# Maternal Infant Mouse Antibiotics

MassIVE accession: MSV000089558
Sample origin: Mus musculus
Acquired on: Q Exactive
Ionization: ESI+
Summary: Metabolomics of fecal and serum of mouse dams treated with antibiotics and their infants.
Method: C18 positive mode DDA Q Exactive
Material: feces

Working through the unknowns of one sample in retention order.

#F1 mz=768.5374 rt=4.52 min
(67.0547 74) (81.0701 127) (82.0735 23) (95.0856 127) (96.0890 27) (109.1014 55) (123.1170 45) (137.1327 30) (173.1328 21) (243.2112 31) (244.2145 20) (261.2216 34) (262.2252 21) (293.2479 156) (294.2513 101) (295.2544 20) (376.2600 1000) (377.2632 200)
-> Fragments with one fitting formula: 109.1014 C8H13+, 95.0856 C7H11+, 81.0701 C6H9+, 67.0547 C5H7+.

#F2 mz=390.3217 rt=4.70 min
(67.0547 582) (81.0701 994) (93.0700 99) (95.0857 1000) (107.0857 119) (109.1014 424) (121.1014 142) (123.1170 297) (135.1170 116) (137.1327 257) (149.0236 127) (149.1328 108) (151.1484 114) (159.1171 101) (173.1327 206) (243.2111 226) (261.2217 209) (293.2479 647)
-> Best ion formula, uncertain: C21H44NO5+. Estimated probability 0.69.
Fragment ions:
  293.2479 = C19H33O2+ (C2H11NO3 lost)
  261.2217 = C18H29O+
  243.2111 = C18H27+
  173.1327 = C13H17+
  159.1171 = C12H15+
  151.1484 = C11H19+
  149.1328 = C11H17+
  137.1327 = C10H17+
  135.1170 = C10H15+
  123.1170 = C9H15+
  109.1014 = C8H13+
  107.0857 = C8H11+
  95.0857 = C7H11+
  93.0700 = C7H9+
  81.0701 = C6H9+
  67.0547 = C5H7+

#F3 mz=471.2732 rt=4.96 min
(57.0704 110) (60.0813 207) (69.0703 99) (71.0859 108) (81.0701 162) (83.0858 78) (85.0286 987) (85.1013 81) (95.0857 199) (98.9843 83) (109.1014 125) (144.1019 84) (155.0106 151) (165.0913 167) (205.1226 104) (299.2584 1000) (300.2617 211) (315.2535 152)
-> Likely the lipid LPG 15:0 (C21H43O9P, [M+H]+). Estimated probability 0.84.
Fragment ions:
  315.2535 = C18H35O4+
  299.2584 = C18H35O3+
  205.1226 = C13H17O2+
  165.0913 = C10H13O2+
  155.0106 = C3H8O5P+
  109.1014 = C8H13+
  98.9843 = H4O4P+
  95.0857 = C7H11+
  85.1013 = C6H13+
  85.0286 = C4H5O2+
  83.0858 = C6H11+
  81.0701 = C6H9+
  71.0859 = C5H11+
  69.0703 = C5H9+
  57.0704 = C4H9+

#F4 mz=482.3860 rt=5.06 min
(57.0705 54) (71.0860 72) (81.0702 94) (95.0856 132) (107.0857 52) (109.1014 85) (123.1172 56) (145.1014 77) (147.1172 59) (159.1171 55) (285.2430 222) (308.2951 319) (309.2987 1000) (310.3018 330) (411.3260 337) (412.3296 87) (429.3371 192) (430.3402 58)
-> Fragments with one fitting formula: 159.1171 C12H15+, 147.1172 C11H15+, 145.1014 C11H13+, 123.1172 C9H15+, 109.1014 C8H13+, 107.0857 C8H11+, 95.0856 C7H11+, 81.0702 C6H9+, 71.0860 C5H11+, 57.0705 C4H9+.

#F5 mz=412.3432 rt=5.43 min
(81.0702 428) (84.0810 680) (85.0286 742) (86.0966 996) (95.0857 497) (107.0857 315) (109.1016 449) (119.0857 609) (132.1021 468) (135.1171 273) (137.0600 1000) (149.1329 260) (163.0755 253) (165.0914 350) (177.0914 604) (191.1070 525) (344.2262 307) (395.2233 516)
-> Best ion formula, uncertain: C24H46NO4+. Likely class: Fatty Acyls. A better scan would help confirm this. Estimated probability 0.86.
Fragment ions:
  191.1070 = C12H15O2+
  177.0914 = C11H13O2+
  165.0914 = C10H13O2+
  163.0755 = C10H11O2+
  149.1329 = C11H17+
  137.0600 = C8H9O2+
  135.1171 = C10H15+
  132.1021 = C6H14NO2+
  119.0857 = C9H11+
  109.1016 = C8H13+
  107.0857 = C8H11+
  95.0857 = C7H11+
  86.0966 = C5H12N+
  85.0286 = C4H5O2+
  84.0810 = C5H10N+
  81.0702 = C6H9+

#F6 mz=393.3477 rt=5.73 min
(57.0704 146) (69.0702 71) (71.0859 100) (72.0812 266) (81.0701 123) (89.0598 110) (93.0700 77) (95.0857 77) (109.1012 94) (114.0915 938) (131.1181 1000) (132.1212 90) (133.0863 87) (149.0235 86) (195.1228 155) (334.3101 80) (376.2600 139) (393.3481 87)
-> Best ion formula, uncertain: C24H45N2O2+. Estimated probability 0.70.
Fragment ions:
  393.3481 = C24H45N2O2+ (precursor)
  334.3101 = C22H40NO+ (C2H5NO lost)
  131.1181 = C6H15N2O+
  114.0915 = C6H12NO+
  109.1012 = C8H13+
  95.0857 = C7H11+
  93.0700 = C7H9+
  81.0701 = C6H9+
  72.0812 = C4H10N+
  71.0859 = C5H11+
  69.0702 = C5H9+
  57.0704 = C4H9+

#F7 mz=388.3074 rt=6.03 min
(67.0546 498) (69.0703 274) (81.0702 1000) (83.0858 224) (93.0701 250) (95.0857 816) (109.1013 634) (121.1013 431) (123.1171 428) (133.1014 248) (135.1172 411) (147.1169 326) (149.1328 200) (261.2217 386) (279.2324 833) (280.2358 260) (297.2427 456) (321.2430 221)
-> Ion C21H42NO5+, likely [M+NH4]+ of C21H38O5; structure open. Estimated probability 0.95.
Fragment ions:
  321.2430 = C20H33O3+ (CH9NO2 lost)
  297.2427 = C18H33O3+ (C3H9NO2 lost)
  279.2324 = C18H31O2+
  261.2217 = C18H29O+
  149.1328 = C11H17+
  147.1169 = C11H15+
  135.1172 = C10H15+
  133.1014 = C10H13+
  123.1171 = C9H15+
  109.1013 = C8H13+
  95.0857 = C7H11+
  93.0701 = C7H9+
  83.0858 = C6H11+
  81.0702 = C6H9+
  69.0703 = C5H9+
  67.0546 = C5H7+

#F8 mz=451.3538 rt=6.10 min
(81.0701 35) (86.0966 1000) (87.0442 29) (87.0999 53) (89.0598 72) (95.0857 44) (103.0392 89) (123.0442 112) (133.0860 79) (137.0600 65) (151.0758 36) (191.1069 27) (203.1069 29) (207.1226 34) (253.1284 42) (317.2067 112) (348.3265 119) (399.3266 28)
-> Ion C26H47N2O4+, likely [M+H]+ of C26H46N2O4; structure open. A better scan would help confirm this. Estimated probability 0.74.
Candidates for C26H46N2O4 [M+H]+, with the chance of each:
  CCCCCC=CCC=CCCCCCCCC(=O)NC(C(=O)NCC(=O)O)C(C)CC (in silico), p=7%
  none of these, p=93%
Fragment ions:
  348.3265 = C23H42NO+
  137.0600 = C8H9O2+
  123.0442 = C7H7O2+
  103.0392 = C4H7O3+
  95.0857 = C7H11+
  86.0966 = C5H12N+

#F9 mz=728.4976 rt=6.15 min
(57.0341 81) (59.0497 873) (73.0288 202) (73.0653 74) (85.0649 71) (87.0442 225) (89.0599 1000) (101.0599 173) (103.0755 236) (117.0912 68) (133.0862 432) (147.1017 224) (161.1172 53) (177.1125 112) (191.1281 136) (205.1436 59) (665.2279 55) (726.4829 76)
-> Tentative formulas, best first: C39H70NO11+, score 0.10. Fragments with one fitting formula: 161.1172 C8H17O3+, 147.1017 C7H15O3+, 133.0862 C6H13O3+, 117.0912 C6H13O2+, 103.0755 C5H11O2+, 101.0599 C5H9O2+, 89.0599 C4H9O2+, 87.0442 C4H7O2+, 85.0649 C5H9O+, 73.0653 C4H9O+, 73.0288 C3H5O2+, 59.0497 C3H7O+, 57.0341 C3H5O+.

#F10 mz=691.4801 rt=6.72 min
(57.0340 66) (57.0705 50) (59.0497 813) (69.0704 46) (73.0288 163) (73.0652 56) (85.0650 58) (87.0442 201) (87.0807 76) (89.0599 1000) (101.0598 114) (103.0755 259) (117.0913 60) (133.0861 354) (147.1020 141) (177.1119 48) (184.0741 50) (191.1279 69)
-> Tentative formulas, best first: C40H67O9+, score 0.39. Fragments with one fitting formula: 147.1020 C7H15O3+, 133.0861 C6H13O3+, 117.0913 C6H13O2+, 103.0755 C5H11O2+, 101.0598 C5H9O2+, 89.0599 C4H9O2+, 87.0807 C5H11O+, 87.0442 C4H7O2+, 85.0650 C5H9O+, 73.0652 C4H9O+, 73.0288 C3H5O2+, 59.0497 C3H7O+, 57.0340 C3H5O+.

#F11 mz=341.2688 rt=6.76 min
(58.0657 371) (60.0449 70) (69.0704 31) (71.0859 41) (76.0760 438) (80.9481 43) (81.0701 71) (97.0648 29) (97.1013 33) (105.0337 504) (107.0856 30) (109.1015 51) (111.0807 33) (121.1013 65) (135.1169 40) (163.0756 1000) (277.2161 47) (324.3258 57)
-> Best ion formula, uncertain: C20H37O4+. Estimated probability 0.61.
Fragment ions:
  277.2161 = C18H29O2+ (C2H8O2 lost)
  163.0756 = C10H11O2+
  135.1169 = C10H15+
  109.1015 = C8H13+
  105.0337 = C7H5O+
  81.0701 = C6H9+
  71.0859 = C5H11+

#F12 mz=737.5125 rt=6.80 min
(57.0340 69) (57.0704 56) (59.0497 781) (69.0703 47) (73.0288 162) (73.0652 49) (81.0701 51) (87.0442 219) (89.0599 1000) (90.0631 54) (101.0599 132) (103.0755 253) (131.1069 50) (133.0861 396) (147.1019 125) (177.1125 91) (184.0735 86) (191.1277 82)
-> Fragments with one fitting formula: 147.1019 C7H15O3+, 133.0861 C6H13O3+, 103.0755 C5H11O2+, 101.0599 C5H9O2+, 89.0599 C4H9O2+, 87.0442 C4H7O2+, 81.0701 C6H9+, 73.0288 C3H5O2+, 59.0497 C3H7O+, 57.0704 C4H9+, 57.0340 C3H5O+.

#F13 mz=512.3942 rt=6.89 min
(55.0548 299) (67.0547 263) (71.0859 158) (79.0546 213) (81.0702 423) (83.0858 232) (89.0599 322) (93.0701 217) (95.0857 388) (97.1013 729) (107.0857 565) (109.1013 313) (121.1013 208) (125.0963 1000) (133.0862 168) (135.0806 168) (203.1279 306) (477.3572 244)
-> Ion C29H54NO6+, likely [M+NH4]+ of C29H50O6; structure open. Estimated probability 0.83.
Fragment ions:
  477.3572 = C29H49O5+ (H2O + NH3 lost)
  203.1279 = C10H19O4+
  135.0806 = C9H11O+
  125.0963 = C8H13O+
  109.1013 = C8H13+
  107.0857 = C8H11+
  97.1013 = C7H13+
  95.0857 = C7H11+
  93.0701 = C7H9+
  83.0858 = C6H11+
  81.0702 = C6H9+
  79.0546 = C6H7+
  71.0859 = C5H11+
  67.0547 = C5H7+
  55.0548 = C4H7+

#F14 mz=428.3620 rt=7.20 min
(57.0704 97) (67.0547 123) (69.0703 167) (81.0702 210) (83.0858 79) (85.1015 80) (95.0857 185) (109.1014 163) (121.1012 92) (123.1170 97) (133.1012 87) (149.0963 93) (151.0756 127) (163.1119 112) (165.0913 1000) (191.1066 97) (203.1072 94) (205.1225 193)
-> Fragments with one fitting formula: 165.0913 C10H13O2+, 163.1119 C11H15O+, 151.0756 C9H11O2+, 149.0963 C10H13O+, 133.1012 C10H13+, 123.1170 C9H15+, 109.1014 C8H13+, 95.0857 C7H11+, 85.1015 C6H13+, 83.0858 C6H11+, 81.0702 C6H9+, 69.0703 C5H9+, 67.0547 C5H7+, 57.0704 C4H9+.

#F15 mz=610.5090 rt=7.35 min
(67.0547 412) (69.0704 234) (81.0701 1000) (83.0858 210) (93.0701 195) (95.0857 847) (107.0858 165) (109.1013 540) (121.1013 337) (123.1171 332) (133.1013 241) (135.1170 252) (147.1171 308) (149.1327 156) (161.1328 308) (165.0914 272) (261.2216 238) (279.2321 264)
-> Fragments with one fitting formula: 165.0914 C10H13O2+, 161.1328 C12H17+, 149.1327 C11H17+, 147.1171 C11H15+, 135.1170 C10H15+, 133.1013 C10H13+, 123.1171 C9H15+, 109.1013 C8H13+, 107.0858 C8H11+, 95.0857 C7H11+, 93.0701 C7H9+, 83.0858 C6H11+, 81.0701 C6H9+, 69.0704 C5H9+, 67.0547 C5H7+.

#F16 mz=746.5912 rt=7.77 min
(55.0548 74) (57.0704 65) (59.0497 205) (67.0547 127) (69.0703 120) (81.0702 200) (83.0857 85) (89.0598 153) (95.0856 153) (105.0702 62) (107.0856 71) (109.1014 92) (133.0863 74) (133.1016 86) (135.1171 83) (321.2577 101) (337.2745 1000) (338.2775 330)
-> Fragments with one fitting formula: 135.1171 C10H15+, 133.1016 C10H13+, 133.0863 C6H13O3+, 109.1014 C8H13+, 107.0856 C8H11+, 105.0702 C8H9+, 95.0856 C7H11+, 89.0598 C4H9O2+, 83.0857 C6H11+, 81.0702 C6H9+, 69.0703 C5H9+, 67.0547 C5H7+, 59.0497 C3H7O+, 57.0704 C4H9+, 55.0548 C4H7+.

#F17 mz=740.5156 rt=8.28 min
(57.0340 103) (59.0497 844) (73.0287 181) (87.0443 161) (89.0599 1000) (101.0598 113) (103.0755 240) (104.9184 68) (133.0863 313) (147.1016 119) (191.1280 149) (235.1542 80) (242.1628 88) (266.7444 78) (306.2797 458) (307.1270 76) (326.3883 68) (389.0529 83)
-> Best ion formula, uncertain: C37H74NO13+. This spectrum alone may not be enough to confirm it. Estimated probability 0.60.
Fragment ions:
  306.2797 = C20H36NO+
  235.1542 = C11H23O5+
  191.1280 = C9H19O4+
  147.1016 = C7H15O3+
  133.0863 = C6H13O3+
  103.0755 = C5H11O2+
  101.0598 = C5H9O2+
  89.0599 = C4H9O2+
  87.0443 = C4H7O2+
  73.0287 = C3H5O2+
  59.0497 = C3H7O+
  57.0340 = C3H5O+
